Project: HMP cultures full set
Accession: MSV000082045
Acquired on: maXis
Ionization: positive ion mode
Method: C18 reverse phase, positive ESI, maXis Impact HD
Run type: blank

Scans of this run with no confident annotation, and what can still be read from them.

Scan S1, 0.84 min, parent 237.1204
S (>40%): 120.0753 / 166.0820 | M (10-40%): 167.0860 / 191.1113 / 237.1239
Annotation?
Ion formula probably C10H18N2NaO3+. This ion alone may not settle the call. Much of the strong signal is not assigned to this ion.

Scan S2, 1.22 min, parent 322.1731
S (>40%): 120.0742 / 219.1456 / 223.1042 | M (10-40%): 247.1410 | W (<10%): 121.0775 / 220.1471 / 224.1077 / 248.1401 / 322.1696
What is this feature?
Ion formula C16H24N3O4+; adduct and structure open. This scan alone may not settle the call. Much of the strong signal is not assigned to this ion.

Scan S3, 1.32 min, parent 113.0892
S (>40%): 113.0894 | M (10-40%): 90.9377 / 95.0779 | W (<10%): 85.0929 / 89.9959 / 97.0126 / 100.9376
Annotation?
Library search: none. No formula scored well. Losses from the precursor: H2O to 95.0779, CO to 85.0929.
